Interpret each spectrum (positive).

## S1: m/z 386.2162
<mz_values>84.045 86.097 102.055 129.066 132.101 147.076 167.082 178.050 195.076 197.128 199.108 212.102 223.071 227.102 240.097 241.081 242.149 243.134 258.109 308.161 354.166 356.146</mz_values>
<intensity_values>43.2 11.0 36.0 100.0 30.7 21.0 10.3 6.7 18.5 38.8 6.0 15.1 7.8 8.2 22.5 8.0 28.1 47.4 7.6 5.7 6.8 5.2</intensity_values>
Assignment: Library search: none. Formula: undetermined. Small ions: 147.076 C5H11N2O3+, 129.066 C5H9N2O2+, 102.055 C4H8NO2+, 86.097 C5H12N+, 84.045 C4H6NO+. Possible markers: 84.045 (glutamate or glutamine fragment). Retention 61 s.

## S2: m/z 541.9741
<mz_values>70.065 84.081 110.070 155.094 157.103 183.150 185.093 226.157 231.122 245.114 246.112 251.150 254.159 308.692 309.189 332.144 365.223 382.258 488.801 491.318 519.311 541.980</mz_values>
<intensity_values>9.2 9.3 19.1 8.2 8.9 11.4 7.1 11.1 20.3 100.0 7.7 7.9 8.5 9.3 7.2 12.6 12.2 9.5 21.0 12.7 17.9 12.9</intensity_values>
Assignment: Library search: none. Formula: undetermined. Small ions: 110.070 C5H8N3+, 84.081 C5H10N+, 70.065 C4H8N+. Possible markers: 110.070 (histidine immonium). Retention 63 s.

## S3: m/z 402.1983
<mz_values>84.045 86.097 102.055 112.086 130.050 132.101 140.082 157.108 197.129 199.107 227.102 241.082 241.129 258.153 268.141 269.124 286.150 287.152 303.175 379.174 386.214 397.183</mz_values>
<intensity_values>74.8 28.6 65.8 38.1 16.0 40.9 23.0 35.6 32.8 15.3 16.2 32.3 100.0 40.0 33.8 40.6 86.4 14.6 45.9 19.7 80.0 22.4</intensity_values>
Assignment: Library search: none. Formula: undetermined. Small ions: 130.050 C5H8NO3+, 112.086 C5H10N3+, 102.055 C4H8NO2+, 86.097 C5H12N+, 84.045 C4H6NO+. Possible markers: 86.097 (leucine or isoleucine immonium), 84.045 (glutamate or glutamine fragment). Retention 73 s.

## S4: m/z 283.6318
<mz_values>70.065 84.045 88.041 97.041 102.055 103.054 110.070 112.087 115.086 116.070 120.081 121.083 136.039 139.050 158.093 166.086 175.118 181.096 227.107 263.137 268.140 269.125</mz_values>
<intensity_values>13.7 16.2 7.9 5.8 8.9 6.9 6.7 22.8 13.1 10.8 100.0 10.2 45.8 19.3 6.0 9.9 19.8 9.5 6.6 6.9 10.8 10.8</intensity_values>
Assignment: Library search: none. Formula: undetermined. Small ions: 70.065 C4H8N+. Retention 76 s.

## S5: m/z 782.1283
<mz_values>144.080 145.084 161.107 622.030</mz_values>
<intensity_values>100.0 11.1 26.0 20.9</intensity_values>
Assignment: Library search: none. Formula: undetermined. Small ions: 161.107 C10H13N2+, 144.080 C10H10N+. Retention 76 s.

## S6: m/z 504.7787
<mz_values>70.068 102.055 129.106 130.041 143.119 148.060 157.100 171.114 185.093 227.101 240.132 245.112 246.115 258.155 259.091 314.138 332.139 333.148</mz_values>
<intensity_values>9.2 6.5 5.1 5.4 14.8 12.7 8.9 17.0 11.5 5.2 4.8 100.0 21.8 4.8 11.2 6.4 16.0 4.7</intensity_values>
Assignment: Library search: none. Formula: undetermined. Small ions: 157.100 C12H13+, 102.055 C4H8NO2+. Retention 88 s.

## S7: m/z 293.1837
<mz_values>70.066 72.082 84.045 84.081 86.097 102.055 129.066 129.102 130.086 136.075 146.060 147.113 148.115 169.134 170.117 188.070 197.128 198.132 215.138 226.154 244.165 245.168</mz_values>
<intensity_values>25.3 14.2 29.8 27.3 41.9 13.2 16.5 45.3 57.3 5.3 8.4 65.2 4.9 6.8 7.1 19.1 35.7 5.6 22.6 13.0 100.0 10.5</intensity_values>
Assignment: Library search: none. Formula: undetermined. Small ions: 169.134 C9H17N2O+, 129.102 C6H13N2O+, 102.055 C4H8NO2+, 86.097 C5H12N+, 84.081 C5H10N+, 84.045 C4H6NO+, 70.066 C4H8N+. Possible markers: 86.097 (leucine or isoleucine immonium), 84.081 (lysine or pipecolate immonium), 84.045 (glutamate or glutamine fragment). Retention 91 s.

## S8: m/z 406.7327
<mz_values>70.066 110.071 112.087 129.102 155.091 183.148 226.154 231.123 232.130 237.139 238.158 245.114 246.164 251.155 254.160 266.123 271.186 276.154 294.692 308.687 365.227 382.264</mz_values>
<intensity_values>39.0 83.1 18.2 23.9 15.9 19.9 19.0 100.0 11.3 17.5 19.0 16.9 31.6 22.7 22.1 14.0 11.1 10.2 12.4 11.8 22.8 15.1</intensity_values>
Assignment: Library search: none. Formula: undetermined. Small ions: 155.091 C6H11N4O+, 70.066 C4H8N+. Possible markers: 70.066 (proline immonium). Retention 92 s.

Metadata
Source given for the study: food fermentation metagenome
Instrument: maXis
Preparation in this study: Standard ethanol extraction; C18 reversed-phase UHPLC on a Bruker maXis Impact, positive polarity LC-MS/MS.
Extract: ethanol
Food category: Cheese_blend_of_milks_semi_hard_or_soft
Material: feta cheese
Method: C18 RP-UHPLC, positive, maXis Impact
Data set: GFOP - Food - Plate7 cheese
Tags: Global FoodOmics Food cheese untargeted
Accession: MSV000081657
